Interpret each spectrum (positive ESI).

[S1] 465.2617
+++, above 25% of base peak	155.011 [C3H8O5P+], 311.258 [C19H35O3+]
++, 5-25%	81.070 [C6H9+], 83.086 [C6H11+], 93.070 [C7H9+], 95.086 [C7H11+], 97.101 [C7H13+], 98.984 [H4O4P+], 107.086 [C8H11+], 109.101 [C8H13+], 121.101 [C9H13+], 135.117 [C10H15+], 137.000 [C3H6O4P+], 237.220, 447.252 [C22H40O7P+]
+, below 5%	79.055 [C6H7+], 97.065 [C6H9O+], 105.070, 111.080 [C7H11O+], 111.117 [C8H15+], 119.086 [C9H11+], 123.081, 123.117, 133.101, 135.081 [C9H11O+], 145.101, 147.117, 161.096
Result: Ion formula probably C22H42O8P+. Eluted at 8.8 min.

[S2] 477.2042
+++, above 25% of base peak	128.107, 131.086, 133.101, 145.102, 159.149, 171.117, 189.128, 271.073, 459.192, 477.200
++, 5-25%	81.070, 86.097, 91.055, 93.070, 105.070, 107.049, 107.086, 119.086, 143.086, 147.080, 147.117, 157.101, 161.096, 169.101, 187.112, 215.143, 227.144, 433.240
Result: Fragments with one fitting formula: 171.117 C13H15+, 169.101 C13H13+, 159.149 C8H19N2O+, 157.101 C12H13+, 147.117 C11H15+, 145.102 C11H13+, 143.086 C11H11+, 133.101 C10H13+, 131.086 C10H11+, 128.107 C7H14NO+, 119.086 C9H11+, 107.086 C8H11+, 107.049 C7H7O+, 105.070 C8H9+, 93.070 C7H9+, 91.055 C7H7+, 86.097 C5H12N+, 81.070 C6H9+. Eluted at 8.8 min.

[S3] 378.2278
+++, above 25% of base peak	95.049 [C6H7O+], 121.101 [C9H13+], 165.091 [C10H13O2+], 179.107 [C11H15O2+], 235.170 [C15H23O2+], 261.185 [C17H25O2+], 289.180 [C18H25O3+], 343.166, 361.172
++, 5-25%	83.086 [C6H11+], 93.070 [C7H9+], 95.086 [C7H11+], 107.086 [C8H11+], 109.101 [C8H13+], 133.101 [C10H13+], 137.096 [C9H13O+], 139.112 [C9H15O+], 205.123 [C13H17O2+], 217.159 [C15H21O+], 233.117 [C14H17O3+], 243.175 [C17H23O+], 245.154 [C16H21O2+], 263.164 [C16H23O3+], 271.170 [C18H23O2+], 279.196 [C17H27O3+], 307.191 [C18H27O4+], 317.151, 325.155
Result: Composition C21H32NO5+; not identified further. Eluted at 8.6 min.

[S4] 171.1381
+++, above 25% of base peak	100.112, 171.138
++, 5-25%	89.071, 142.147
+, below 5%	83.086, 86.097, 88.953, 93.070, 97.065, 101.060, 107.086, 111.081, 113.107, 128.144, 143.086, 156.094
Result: C10H19O2+; most likely C10H18O2 as [M+H]+. No structure assigned. Much of the strong signal is not assigned to this ion. Eluted at 8.7 min.

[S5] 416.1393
+++, above 25% of base peak	81.070 [C6H9+], 109.065 [C7H9O+], 126.091 [C7H12NO+], 195.057 [C11H12ClO+]
++, 5-25%	79.054 [C6H7+], 83.086 [C6H11+], 105.070 [C8H9+], 107.086 [C8H11+], 119.086 [C9H11+], 131.086 [C10H11+], 133.101 [C10H13+], 143.086 [C11H11+], 145.101 [C11H13+], 155.026 [C8H8ClO+], 159.081 [C11H11O+], 161.096 [C11H13O+], 166.087 [C9H12NO2+], 177.091 [C11H13O2+], 187.076 [C12H11O2+], 223.052 [C12H12ClO2+], 223.149, 251.144 [C18H19O+], 259.029 [C12H13Cl2O2+], 305.130 [C18H22ClO2+], 416.140 [C20H28Cl2NO4+ (precursor)]
+, below 5%	93.070 [C7H9+], 149.096 [C10H13O+], 269.154 [C18H21O2+]
Result: Ion formula probably C20H28Cl2NO4+. Eluted at 8.8 min.

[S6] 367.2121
+++, above 25% of base peak	81.070 [C6H9+], 91.054 [C7H7+], 93.070 [C7H9+], 95.049 [C6H7O+], 95.086 [C7H11+], 99.044 [C5H7O2+], 105.070 [C8H9+], 107.086 [C8H11+], 109.065 [C7H9O+], 111.081 [C7H11O+], 119.086 [C9H11+], 121.065 [C8H9O+], 121.101 [C9H13+], 131.086 [C10H11+], 133.101 [C10H13+], 135.080 [C9H11O+], 139.075 [C8H11O2+], 145.101 [C11H13+], 149.097 [C10H13O+], 159.080 [C11H11O+], 159.117 [C12H15+], 161.096 [C11H13O+], 171.102 [C9H15O3+], 173.097 [C12H13O+], 173.132 [C13H17+], 271.169 [C18H23O2+], 332.195, 350.205
Result: C20H31O6+; most likely C20H30O6 as [M+H]+. No structure assigned. This scan alone may not settle the call. Eluted at 8.6 min.

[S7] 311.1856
+++, above 25% of base peak	101.060 [C5H9O2+], 109.065 [C7H9O+], 129.055 [C6H9O3+], 140.144, 172.170, 233.154 [C15H21O2+], 261.149 [C16H21O3+], 279.160 [C16H23O4+]
++, 5-25%	81.070 [C6H9+], 85.065 [C5H9O+], 95.086 [C7H11+], 107.086 [C8H11+], 121.101 [C9H13+], 133.101 [C10H13+], 135.081 [C9H11O+], 142.159, 147.117 [C11H15+], 165.128 [C11H17O+], 177.091 [C11H13O2+], 191.107 [C12H15O2+], 203.087, 223.096 [C12H15O4+], 237.108, 251.165 [C15H23O3+], 275.161, 293.120, 293.173, 294.178
Result: C17H27O5+; most likely C17H26O5 as [M+H]+. No structure assigned. Eluted at 8.8 min.

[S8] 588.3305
+++, above 25% of base peak	104.107 [C5H14NO+], 184.074 [C5H15NO4P+]
++, 5-25%	86.097 [C5H12N+], 93.070 [C7H9+], 95.049 [C6H7O+], 95.086 [C7H11+], 107.086 [C8H11+], 109.065 [C7H9O+], 125.000 [C2H6O4P+], 135.081 [C9H11O+], 524.278 [C27H43NO7P+], 556.305 [C28H47NO8P+]
+, below 5%	81.070 [C6H9+], 89.060, 91.054, 97.065, 105.070, 119.086 [C9H11+], 121.101, 123.081 [C8H11O+], 125.096, 133.101, 145.101 [C11H13+], 147.081, 149.096, 161.097, 173.096, 538.293 [C28H45NO7P+]
Result: Ion formula probably C29H51NO9P+. Eluted at 8.6 min.

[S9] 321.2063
+++, above 25% of base peak	93.070 [C7H9+], 95.086 [C7H11+], 105.070 [C8H9+], 107.086 [C8H11+], 109.065 [C7H9O+], 109.101 [C8H13+], 119.086 [C9H11+], 121.101 [C9H13+], 133.101 [C10H13+], 135.081 [C9H11O+], 145.101 [C11H13+], 149.096 [C10H13O+], 157.101 [C12H13+], 159.117 [C12H15+], 161.096 [C11H13O+], 163.112 [C11H15O+], 177.091 [C11H13O2+], 201.128 [C14H17O+], 229.123, 243.138 [C16H19O2+], 243.174 [C17H23O+], 246.121, 261.149 [C16H21O3+], 275.165 [C17H23O3+], 289.144, 303.159, 303.195 [C19H27O3+], 321.206 [C19H29O4+ (precursor)]
Result: C19H29O4+; most likely C19H28O4 as [M+H]+. No structure assigned. Eluted at 8.8 min.

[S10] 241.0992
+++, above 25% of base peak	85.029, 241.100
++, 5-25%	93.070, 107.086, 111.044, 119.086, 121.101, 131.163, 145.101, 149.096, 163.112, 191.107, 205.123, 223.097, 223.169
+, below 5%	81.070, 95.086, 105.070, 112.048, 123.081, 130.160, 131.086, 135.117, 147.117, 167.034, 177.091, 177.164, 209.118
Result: Precursor loses HCl to 205.123. Fragments with one fitting formula: 163.112 C11H15O+, 149.096 C10H13O+, 147.117 C11H15+, 145.101 C11H13+, 135.117 C10H15+, 131.086 C10H11+, 123.081 C8H11O+, 121.101 C9H13+, 119.086 C9H11+, 111.044 C6H7O2+, 107.086 C8H11+, 105.070 C8H9+, 95.086 C7H11+, 93.070 C7H9+, 85.029 C4H5O2+, 81.070 C6H9+. Eluted at 8.6 min.

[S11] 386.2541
+++, above 25% of base peak	87.044 [C4H7O2+], 121.065 [C8H9O+], 177.128 [C12H17O+ from *Cc1cc(C)c(O)c(C(C)(C)C)c1], 207.102 [C12H15O3+]
++, 5-25%	163.076 [C10H11O2+], 263.164, 313.165 [C16H25O6+ from *c1cc(CCC(=O)OCCOCCOCCO)cc(C)c1O]
+, below 5%	81.070, 89.060, 95.086, 107.086, 119.086, 133.086, 149.096, 161.096, 171.102, 219.138, 291.160, 337.165, 351.217
Result: Likely Cc1cc(CCC(=O)OCCOCCOCCO)cc(C(C)(C)C)c1O (C20H32O6, [M+NH4]+). Eluted at 8.7 min.
Ranked candidates for C20H32O6 [M+NH4]+: Cc1cc(CCC(=O)OCCOCCOCCO)cc(C(C)(C)C)c1O: 79%; other: 21%

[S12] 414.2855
+++, above 25% of base peak	79.054 [C6H7+], 81.070 [C6H9+], 91.054 [C7H7+], 93.070 [C7H9+], 95.086 [C7H11+], 97.065 [C6H9O+], 99.044 [C5H7O2+], 101.060 [C5H9O2+], 105.070 [C8H9+], 107.086 [C8H11+], 109.065 [C7H9O+], 117.070 [C9H9+], 119.086 [C9H11+], 121.101 [C9H13+], 129.055 [C6H9O3+], 129.070 [C10H9+], 131.086 [C10H11+], 133.101 [C10H13+], 135.080 [C9H11O+], 143.086 [C11H11+], 145.101 [C11H13+], 149.096 [C10H13O+], 157.101 [C12H13+], 159.081 [C11H11O+], 159.117 [C12H15+], 185.133 [C14H17+], 191.107 [C12H15O2+], 223.131
Result: C22H40NO6+; most likely C22H36O6 as [M+NH4]+. No structure assigned. Eluted at 8.7 min.

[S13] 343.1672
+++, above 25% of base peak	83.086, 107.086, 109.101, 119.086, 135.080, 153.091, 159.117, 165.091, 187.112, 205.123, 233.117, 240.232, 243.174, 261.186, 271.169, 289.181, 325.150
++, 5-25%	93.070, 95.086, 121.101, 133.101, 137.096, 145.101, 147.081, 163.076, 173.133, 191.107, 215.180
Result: Fragments with one fitting formula: 173.133 C13H17+, 165.091 C10H13O2+, 159.117 C12H15+, 153.091 C9H13O2+, 145.101 C11H13+, 137.096 C9H13O+, 135.080 C9H11O+, 133.101 C10H13+, 121.101 C9H13+, 119.086 C9H11+, 109.101 C8H13+, 107.086 C8H11+, 95.086 C7H11+, 93.070 C7H9+, 83.086 C6H11+. Eluted at 8.6 min.

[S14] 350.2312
+++, above 25% of base peak	350.231 [C18H33NNaO4+ (precursor)]
++, 5-25%	315.159, 315.196, 333.169, 333.206
+, below 5%	81.070 [C6H9+], 93.070 [C7H9+], 95.049 [C6H7O+], 95.086 [C7H11+], 105.070 [C8H9+], 107.086 [C8H11+], 109.065 [C7H9O+], 109.101 [C8H13+], 119.086 [C9H11+], 121.101 [C9H13+], 123.081 [C8H11O+], 133.101 [C10H13+], 145.101 [C11H13+], 157.101 [C12H13+], 213.127 [C15H17O+], 255.138, 273.148, 287.164, 287.201, 288.230 [C17H31NNaO+], 297.185, 301.144, 332.225
Result: Ion formula probably C18H33NNaO4+. Another ion of the same compound would help confirm this. Eluted at 8.8 min.

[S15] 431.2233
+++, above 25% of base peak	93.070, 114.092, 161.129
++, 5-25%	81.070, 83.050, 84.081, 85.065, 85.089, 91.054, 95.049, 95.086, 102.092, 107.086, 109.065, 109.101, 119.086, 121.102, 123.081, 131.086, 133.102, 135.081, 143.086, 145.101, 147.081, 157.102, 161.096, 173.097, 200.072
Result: Fragments with one fitting formula: 161.129 C7H17N2O2+, 157.102 C12H13+, 145.101 C11H13+, 143.086 C11H11+, 135.081 C9H11O+, 131.086 C10H11+, 123.081 C8H11O+, 121.102 C9H13+, 119.086 C9H11+, 114.092 C6H12NO+, 109.101 C8H13+, 109.065 C7H9O+, 107.086 C8H11+, 102.092 C5H12NO+, 95.086 C7H11+, 95.049 C6H7O+, 93.070 C7H9+, 91.054 C7H7+, 85.065 C5H9O+, 84.081 C5H10N+, 83.050 C5H7O+, 81.070 C6H9+. Eluted at 8.8 min.

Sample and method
Source given for the study: Ocean Environmental Samples
Acquired on: Q Exactive
Study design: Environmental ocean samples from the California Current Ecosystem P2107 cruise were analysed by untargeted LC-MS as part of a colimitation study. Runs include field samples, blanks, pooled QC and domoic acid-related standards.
Sample metadata: method: Q Exactive
Project: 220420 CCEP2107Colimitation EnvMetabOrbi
